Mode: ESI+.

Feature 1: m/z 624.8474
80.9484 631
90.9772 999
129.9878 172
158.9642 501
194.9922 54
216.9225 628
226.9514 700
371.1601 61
Reads as inorganic or metal-containing ion. Estimated probability 0.80. RT = 13.4 min

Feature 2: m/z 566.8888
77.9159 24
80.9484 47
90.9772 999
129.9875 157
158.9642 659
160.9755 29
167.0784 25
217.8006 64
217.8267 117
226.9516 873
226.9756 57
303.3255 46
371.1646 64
Reads as inorganic or metal-containing ion. Estimated probability 0.80. RT = 13.4 min

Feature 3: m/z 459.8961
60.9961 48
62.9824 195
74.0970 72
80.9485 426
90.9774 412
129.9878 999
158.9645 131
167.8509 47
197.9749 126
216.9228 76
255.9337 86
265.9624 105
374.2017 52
Reads as inorganic or metal-containing ion. Estimated probability 0.80. RT = 13.4 min

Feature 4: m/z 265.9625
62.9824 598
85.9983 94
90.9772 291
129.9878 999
Reads as inorganic or metal-containing ion. Estimated probability 0.80. RT = 13.5 min

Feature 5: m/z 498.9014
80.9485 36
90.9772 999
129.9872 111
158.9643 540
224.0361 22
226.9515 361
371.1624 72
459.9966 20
Likely salt cluster ion: C7H3O10F6Na6+. Estimated probability 0.96. RT = 13.5 min

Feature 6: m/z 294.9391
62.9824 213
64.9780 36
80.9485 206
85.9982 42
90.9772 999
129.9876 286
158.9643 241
Reads as inorganic or metal-containing ion. Estimated probability 0.80. RT = 13.5 min

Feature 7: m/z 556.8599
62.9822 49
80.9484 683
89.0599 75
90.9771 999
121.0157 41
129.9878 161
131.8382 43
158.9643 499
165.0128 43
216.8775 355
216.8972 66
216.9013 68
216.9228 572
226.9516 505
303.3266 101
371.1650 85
Reads as inorganic or metal-containing ion. Estimated probability 0.80. RT = 13.5 min

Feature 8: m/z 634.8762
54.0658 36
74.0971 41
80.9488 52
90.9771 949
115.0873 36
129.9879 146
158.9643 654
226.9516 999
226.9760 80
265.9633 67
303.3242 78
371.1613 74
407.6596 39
Reads as inorganic or metal-containing ion. Estimated probability 0.80. RT = 13.5 min

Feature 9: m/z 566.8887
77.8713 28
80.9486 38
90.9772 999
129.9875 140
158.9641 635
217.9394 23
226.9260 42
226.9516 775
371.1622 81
Reads as inorganic or metal-containing ion. Estimated probability 0.80. RT = 13.5 min

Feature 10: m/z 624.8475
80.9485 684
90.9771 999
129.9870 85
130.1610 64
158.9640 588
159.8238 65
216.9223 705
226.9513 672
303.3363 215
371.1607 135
Reads as inorganic or metal-containing ion. Estimated probability 0.80. RT = 13.5 min

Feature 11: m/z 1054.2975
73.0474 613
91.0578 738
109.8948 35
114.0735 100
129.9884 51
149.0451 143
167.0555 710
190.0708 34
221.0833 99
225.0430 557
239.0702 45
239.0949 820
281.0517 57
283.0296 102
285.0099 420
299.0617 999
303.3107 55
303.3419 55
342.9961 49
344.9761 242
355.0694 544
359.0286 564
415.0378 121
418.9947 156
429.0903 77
Reads as siloxane background ion. Estimated probability 0.95. RT = 13.5 min

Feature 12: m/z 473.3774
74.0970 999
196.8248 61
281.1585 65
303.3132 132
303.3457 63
By mass alone: 74.0970 C4H12N+. Formula candidates: C26H53N2O3S+ 0.12. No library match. RT = 13.5 min

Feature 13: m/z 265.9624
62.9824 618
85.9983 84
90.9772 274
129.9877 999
Reads as inorganic or metal-containing ion. Estimated probability 0.80. RT = 13.5 min

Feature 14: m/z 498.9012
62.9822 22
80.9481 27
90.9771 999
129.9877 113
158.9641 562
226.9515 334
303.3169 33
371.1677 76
Likely salt cluster ion: C7H3O10F6Na6+. Estimated probability 0.96. RT = 13.6 min

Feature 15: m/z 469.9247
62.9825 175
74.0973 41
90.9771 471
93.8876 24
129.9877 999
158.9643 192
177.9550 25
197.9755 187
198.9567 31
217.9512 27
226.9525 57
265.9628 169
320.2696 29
Reads as inorganic or metal-containing ion. Estimated probability 0.80. RT = 13.6 min

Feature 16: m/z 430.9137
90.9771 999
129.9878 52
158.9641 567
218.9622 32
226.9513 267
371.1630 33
Likely salt cluster ion: C6H6O12Na7+. Estimated probability 0.84. RT = 13.6 min

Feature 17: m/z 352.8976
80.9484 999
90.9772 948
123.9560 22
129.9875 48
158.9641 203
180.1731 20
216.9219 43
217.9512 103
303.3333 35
Reads as inorganic or metal-containing ion. Estimated probability 0.80. RT = 13.6 min

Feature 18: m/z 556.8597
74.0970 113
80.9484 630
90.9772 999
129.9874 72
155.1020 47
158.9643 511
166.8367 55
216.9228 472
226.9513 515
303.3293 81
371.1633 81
Reads as inorganic or metal-containing ion. Estimated probability 0.80. RT = 13.6 min

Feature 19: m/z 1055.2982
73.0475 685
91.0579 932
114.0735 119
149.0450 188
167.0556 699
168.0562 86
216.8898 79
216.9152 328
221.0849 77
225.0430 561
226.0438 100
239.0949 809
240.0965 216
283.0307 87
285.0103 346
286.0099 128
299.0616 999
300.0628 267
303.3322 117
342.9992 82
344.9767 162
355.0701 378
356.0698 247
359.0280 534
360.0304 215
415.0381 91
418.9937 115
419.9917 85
Reads as siloxane background ion. Estimated probability 0.95. RT = 13.6 min

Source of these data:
Source given for the study: environmental samples
Mass spectrometer: Q Exactive HF
Study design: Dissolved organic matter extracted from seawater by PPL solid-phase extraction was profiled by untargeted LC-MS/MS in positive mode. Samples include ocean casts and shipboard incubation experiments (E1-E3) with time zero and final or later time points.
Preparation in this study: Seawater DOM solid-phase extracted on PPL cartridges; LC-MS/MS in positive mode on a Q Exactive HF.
Material: seawater dissolved organic matter
Method: LC-MS/MS positive mode, Q Exactive HF
Extract: PPL solid-phase extraction
Setting: incubation experiment E2
Dataset: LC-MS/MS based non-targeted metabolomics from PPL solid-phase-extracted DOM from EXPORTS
